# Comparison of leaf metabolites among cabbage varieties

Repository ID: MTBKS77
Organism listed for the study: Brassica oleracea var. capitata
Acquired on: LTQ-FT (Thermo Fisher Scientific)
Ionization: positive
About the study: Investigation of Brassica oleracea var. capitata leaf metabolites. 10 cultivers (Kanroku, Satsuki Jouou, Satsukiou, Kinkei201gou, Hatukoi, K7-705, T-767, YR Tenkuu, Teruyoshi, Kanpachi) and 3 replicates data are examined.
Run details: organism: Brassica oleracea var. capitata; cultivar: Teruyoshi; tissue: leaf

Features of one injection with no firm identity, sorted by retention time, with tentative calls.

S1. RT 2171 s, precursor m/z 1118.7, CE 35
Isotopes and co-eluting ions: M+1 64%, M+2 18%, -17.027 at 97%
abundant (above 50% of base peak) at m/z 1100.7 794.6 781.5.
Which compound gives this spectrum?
Tentative composition C60H96N9O11+. Another ion of the same compound would help confirm this.

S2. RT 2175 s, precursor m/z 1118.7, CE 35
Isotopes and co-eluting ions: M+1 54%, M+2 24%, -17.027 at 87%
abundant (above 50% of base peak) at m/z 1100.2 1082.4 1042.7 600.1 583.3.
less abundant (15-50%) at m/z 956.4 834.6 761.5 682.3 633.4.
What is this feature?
Tentative composition C60H96N9O11+. Another ion of the same compound would help confirm this.

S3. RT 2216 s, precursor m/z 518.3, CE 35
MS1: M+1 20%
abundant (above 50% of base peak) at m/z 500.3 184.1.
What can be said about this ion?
Tentative composition C26H49NO7P+. A better scan would help confirm this.

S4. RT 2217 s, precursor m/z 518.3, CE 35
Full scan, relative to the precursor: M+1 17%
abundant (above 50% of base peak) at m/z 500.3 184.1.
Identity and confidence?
Tentative composition C26H49NO7P+. A better scan would help confirm this.

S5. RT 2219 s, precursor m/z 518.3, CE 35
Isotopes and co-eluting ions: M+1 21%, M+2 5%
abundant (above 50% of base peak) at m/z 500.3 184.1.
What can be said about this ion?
Tentative composition C26H49NO7P+. A better scan would help confirm this.

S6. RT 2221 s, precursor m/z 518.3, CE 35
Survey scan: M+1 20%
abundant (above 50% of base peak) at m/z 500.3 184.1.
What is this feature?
Tentative composition C26H49NO7P+. A better scan would help confirm this.

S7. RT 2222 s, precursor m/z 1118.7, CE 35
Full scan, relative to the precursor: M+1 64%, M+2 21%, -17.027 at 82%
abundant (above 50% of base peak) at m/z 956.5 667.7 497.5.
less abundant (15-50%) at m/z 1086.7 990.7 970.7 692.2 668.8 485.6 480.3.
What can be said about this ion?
Tentative composition C60H96N9O11+. Another ion of the same compound would help confirm this.

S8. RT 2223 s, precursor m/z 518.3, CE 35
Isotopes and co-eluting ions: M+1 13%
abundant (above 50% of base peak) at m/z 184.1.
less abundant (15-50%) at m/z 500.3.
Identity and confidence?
Tentative composition C26H49NO7P+. A better scan would help confirm this.
